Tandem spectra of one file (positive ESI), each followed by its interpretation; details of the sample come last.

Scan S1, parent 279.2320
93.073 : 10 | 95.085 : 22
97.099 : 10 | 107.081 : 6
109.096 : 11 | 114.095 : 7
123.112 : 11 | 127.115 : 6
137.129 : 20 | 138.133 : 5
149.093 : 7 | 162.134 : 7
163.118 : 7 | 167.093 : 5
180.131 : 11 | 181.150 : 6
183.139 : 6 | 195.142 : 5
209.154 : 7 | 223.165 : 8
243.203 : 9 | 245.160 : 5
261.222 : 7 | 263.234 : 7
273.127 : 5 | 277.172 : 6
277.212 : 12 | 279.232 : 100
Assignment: A weak lead: FA 18:3, C18H30O2, [M+H]+. Elutes at 7.2 min.

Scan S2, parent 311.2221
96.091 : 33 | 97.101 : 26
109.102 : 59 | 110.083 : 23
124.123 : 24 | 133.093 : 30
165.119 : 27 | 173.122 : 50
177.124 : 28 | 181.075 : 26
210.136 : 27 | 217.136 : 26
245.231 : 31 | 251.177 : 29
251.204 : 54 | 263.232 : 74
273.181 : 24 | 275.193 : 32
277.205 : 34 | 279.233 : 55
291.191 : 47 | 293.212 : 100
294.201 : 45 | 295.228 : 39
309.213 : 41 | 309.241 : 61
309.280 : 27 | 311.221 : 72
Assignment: Tentative composition C18H31O4+. This scan alone may not settle the call. Some main peaks are unassigned, so the spectrum may be mixed. Elutes at 7.2 min.

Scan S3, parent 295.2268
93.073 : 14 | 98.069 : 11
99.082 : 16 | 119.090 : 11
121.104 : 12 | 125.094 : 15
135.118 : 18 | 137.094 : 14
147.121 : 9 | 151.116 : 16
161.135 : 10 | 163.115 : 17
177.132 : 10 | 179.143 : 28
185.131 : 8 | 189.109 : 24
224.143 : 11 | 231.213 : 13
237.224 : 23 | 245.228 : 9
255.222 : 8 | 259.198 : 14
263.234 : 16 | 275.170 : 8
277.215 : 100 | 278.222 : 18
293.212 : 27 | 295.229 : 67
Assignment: Ion formula C18H31O3+; adduct and structure open. Elutes at 7.2 min.

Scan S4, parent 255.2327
93.069 : 25 <C7H9+ loss of C9H22O2> | 95.087 : 43 <C7H11+ loss of C9H20O2>
99.083 : 12 | 107.087 : 25 <C8H11+ loss of C8H20O2>
113.100 : 16 | 125.097 : 29 <C8H13O+ loss of C8H18O>
127.140 : 12 | 129.098 : 16
135.110 : 12 | 137.135 : 14
139.112 : 14 <C9H15O+ loss of C7H16O> | 153.136 : 18
154.134 : 16 | 157.119 : 17
164.158 : 15 | 167.144 : 46 <C11H19O+ loss of C5H12O>
168.162 : 14 | 180.100 : 12
185.152 : 12 <C11H21O2+ loss of C5H10> | 195.177 : 13
195.219 : 15 | 199.173 : 21
213.186 : 13 <C13H25O2+ loss of C3H6> | 219.208 : 41
220.186 : 12 | 220.216 : 15
237.189 : 20 | 237.222 : 100 <C16H29O+ loss of H2O>
Assignment: Tentative composition C16H31O2+. Confidence 0.85. Elutes at 7.2 min.

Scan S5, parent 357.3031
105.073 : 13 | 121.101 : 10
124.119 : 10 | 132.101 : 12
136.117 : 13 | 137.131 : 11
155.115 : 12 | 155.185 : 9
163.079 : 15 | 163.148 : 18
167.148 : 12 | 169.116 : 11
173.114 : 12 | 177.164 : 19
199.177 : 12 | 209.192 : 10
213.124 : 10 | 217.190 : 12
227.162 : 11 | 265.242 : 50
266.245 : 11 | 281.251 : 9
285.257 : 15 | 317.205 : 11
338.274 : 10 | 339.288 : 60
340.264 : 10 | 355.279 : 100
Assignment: Ion formula C21H41O4+; adduct and structure open. This scan alone may not settle the call. Some main peaks are unassigned, so the spectrum may be mixed. Elutes at 7.3 min.

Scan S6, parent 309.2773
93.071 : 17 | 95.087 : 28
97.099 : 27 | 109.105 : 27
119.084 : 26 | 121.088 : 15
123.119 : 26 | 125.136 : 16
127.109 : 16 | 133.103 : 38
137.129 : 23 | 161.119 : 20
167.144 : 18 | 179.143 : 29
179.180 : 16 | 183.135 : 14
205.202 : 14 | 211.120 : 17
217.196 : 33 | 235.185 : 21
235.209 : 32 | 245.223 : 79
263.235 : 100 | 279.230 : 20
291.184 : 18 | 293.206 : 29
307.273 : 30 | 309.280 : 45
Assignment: Ion formula C20H37O2+; adduct and structure open. Some main peaks are unassigned, so the spectrum may be mixed. Elutes at 7.3 min.

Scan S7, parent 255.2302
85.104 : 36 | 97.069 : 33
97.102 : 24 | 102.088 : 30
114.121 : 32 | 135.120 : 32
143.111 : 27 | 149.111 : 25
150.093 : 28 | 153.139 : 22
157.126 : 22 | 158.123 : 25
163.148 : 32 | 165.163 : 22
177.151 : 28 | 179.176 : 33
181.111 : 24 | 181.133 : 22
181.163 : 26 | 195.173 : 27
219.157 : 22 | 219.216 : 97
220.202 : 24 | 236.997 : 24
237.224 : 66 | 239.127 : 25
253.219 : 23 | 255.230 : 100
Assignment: Tentative composition C16H31O2+. Some main peaks are unassigned, so the spectrum may be mixed. Elutes at 7.3 min.

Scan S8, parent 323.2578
83.055 : 6 | 83.087 : 6 <C6H11+>
91.052 : 7 | 93.069 : 6 <C7H9+>
95.044 : 5 | 97.102 : 6 <C7H13+>
107.085 : 10 <C8H11+> | 109.095 : 10
111.078 : 6 | 111.120 : 7
121.093 : 9 | 163.133 : 6 <C8H19O3+ loss of C12H16>
165.131 : 6 | 207.122 : 8
217.140 : 15 | 217.195 : 6 <C16H25+ loss of C4H10O3>
221.190 : 6 <C15H25O+ loss of C5H10O2> | 221.221 : 5
249.225 : 7 | 250.212 : 6
263.233 : 7 | 277.216 : 100 <C18H29O2+ loss of C2H6O>
278.225 : 13 | 282.275 : 10
305.182 : 7 | 305.241 : 9
321.243 : 11 | 323.257 : 43 <C20H35O3+ (precursor)>
Assignment: Tentative composition C20H35O3+. Confidence 0.81. Elutes at 7.3 min.

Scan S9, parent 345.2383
83.079 : 3 | 97.064 : 3 <C6H9O+>
105.033 : 7 <C7H5O+> | 107.044 : 5
111.048 : 4 | 119.077 : 5
151.103 : 3 | 163.029 : 5
163.076 : 41 <C10H11O2+ loss of C10H23NaO> | 164.083 : 8
173.127 : 4 | 174.066 : 4
177.007 : 4 | 193.124 : 7 <C12H17O2+ loss of C8H17NaO>
195.206 : 3 | 197.121 : 5
203.132 : 3 | 211.201 : 3
213.187 : 6 <C13H25O2+ loss of C7H9NaO> | 221.102 : 4
255.241 : 3 | 266.213 : 5
289.167 : 4 | 309.204 : 8
310.283 : 3 | 325.309 : 4
327.202 : 4 | 345.240 : 100 <C20H34NaO3+ (precursor)>
Assignment: Likely formula C20H34O3 ([M+Na]+, ion C20H34NaO3+). Another ion of the same compound would help confirm this. Confidence 0.73. Elutes at 7.3 min.

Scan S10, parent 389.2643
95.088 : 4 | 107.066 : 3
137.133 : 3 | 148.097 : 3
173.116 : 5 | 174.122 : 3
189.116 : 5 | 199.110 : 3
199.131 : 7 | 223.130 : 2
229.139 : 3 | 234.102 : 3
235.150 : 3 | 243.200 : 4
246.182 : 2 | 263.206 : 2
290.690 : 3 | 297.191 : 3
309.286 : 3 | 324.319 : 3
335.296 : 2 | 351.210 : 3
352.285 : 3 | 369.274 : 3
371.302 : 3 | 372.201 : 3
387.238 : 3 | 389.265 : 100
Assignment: Tentative composition C24H37O4+. The call may need more than this one scan. Elutes at 7.3 min.

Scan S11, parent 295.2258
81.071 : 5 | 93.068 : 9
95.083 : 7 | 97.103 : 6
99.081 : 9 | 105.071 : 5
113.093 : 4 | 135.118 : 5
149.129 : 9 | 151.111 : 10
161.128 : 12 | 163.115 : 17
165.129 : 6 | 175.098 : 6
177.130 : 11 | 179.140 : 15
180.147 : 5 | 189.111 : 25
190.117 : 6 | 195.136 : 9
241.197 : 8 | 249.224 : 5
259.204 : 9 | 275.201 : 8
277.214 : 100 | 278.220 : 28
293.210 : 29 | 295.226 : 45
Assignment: Likely formula C18H30O3 ([M+H]+, ion C18H31O3+). Elutes at 7.3 min.

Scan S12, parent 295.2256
95.088 : 15 | 98.069 : 6
109.104 : 15 | 119.077 : 5
123.116 : 5 <C9H15+ loss of C9H16O3> | 127.111 : 5 <C8H15O+ loss of C10H16O2>
133.107 : 5 | 135.106 : 5
151.112 : 10 <C10H15O+ loss of C8H16O2> | 161.130 : 9
163.113 : 9 <C11H15O+ loss of C7H16O2> | 175.149 : 6 <C13H19+ loss of C5H12O3>
179.143 : 27 <C12H19O+ loss of C6H12O2> | 181.124 : 7 <C11H17O2+ loss of C7H14O>
185.130 : 5 | 189.110 : 16
195.141 : 5 | 242.165 : 5
249.223 : 8 <C17H29O+ loss of CH2O2> | 259.206 : 20 <C18H27O+ loss of 2 H2O>
275.209 : 6 | 276.198 : 9
277.153 : 6 | 277.214 : 100 <C18H29O2+ loss of H2O>
278.224 : 23 | 279.228 : 8
293.203 : 35 | 295.227 : 41 <C18H31O3+ (precursor)>
Assignment: Likely formula C18H30O3 ([M+H]+, ion C18H31O3+). Confidence 0.76. Elutes at 7.3 min.

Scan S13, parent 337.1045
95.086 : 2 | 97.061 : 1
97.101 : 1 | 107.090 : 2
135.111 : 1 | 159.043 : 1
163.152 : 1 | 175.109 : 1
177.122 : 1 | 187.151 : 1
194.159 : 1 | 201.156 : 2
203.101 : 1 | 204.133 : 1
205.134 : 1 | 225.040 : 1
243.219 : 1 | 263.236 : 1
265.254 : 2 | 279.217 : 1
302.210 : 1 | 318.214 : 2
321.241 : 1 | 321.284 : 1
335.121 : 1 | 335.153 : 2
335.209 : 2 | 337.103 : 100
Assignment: Tentative composition C18H18NaO5+. Another ion of the same compound would help confirm this. Elutes at 7.3 min.

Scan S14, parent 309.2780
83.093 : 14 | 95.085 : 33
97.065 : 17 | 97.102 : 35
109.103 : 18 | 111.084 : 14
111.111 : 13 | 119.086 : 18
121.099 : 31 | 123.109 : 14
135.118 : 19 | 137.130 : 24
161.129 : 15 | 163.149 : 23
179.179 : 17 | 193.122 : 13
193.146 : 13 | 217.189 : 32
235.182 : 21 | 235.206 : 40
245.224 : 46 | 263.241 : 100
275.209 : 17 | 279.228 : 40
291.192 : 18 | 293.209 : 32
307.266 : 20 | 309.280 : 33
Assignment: Tentative composition C20H37O2+. Some main peaks are unassigned, so the spectrum may be mixed. Elutes at 7.3 min.

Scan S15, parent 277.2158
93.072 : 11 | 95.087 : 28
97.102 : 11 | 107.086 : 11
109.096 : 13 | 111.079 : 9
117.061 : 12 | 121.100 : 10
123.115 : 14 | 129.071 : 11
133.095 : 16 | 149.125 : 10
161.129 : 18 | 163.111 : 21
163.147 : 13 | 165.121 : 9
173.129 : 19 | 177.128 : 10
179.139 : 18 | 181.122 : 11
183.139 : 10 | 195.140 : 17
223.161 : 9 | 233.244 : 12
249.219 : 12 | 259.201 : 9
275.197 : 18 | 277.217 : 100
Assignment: Tentative composition C18H29O2+. Elutes at 7.3 min.

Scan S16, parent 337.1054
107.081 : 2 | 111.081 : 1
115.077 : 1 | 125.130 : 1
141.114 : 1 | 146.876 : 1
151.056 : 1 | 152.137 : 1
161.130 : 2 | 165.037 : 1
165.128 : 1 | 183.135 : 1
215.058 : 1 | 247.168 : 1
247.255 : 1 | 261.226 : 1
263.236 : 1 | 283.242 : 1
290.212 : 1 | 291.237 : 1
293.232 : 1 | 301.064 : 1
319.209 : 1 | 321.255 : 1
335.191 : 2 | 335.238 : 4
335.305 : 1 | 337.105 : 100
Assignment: Tentative composition C18H18NaO5+. Another ion of the same compound would help confirm this. Elutes at 7.3 min.

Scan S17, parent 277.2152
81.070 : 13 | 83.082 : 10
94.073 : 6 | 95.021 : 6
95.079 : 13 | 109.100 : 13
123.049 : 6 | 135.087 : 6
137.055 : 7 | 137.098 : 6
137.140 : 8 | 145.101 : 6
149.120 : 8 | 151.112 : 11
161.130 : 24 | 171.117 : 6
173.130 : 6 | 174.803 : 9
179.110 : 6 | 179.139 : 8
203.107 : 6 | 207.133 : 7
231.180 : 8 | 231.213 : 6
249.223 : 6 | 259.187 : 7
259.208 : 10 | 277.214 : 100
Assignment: Tentative composition C18H29O2+. Elutes at 7.4 min.

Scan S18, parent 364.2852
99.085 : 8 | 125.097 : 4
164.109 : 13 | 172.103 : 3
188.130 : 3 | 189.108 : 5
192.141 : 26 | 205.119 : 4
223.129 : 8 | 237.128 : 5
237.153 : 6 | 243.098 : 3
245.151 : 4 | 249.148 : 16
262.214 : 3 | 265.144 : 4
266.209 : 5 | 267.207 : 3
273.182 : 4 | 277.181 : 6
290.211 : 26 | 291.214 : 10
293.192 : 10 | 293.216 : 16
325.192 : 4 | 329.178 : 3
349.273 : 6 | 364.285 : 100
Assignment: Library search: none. Candidate ion formulas, none certain: C22H38NO3+ (score 0.56, explains 44%). The first would be C22H37NO3 as [M+H]+. Assuming C22H38NO3+: main product ions: 290.211 C18H28NO2+, 277.181 C17H25O3+, 249.148 C15H21O3+, 192.141 C12H18NO+, 188.130 C9H18NO3+, 125.097 C8H13O+. Elutes at 7.4 min.

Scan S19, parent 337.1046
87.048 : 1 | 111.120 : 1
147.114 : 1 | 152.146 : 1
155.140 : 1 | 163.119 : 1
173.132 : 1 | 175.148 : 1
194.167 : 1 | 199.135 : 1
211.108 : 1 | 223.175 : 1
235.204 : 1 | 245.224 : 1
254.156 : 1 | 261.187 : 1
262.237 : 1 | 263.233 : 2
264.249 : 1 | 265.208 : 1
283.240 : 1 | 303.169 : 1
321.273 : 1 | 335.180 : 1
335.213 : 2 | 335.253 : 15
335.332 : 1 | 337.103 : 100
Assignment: Ion formula C18H18NaO5+; adduct and structure open. Another ion of the same compound would help confirm this. Elutes at 7.4 min.

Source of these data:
Organism or sample type: Homo sapiens
Acquired on: maXis
Extract: 80% methanol
Material: skin swab
Treatment: decomposition of donor body outdoors
Clinical group: deceased
Method: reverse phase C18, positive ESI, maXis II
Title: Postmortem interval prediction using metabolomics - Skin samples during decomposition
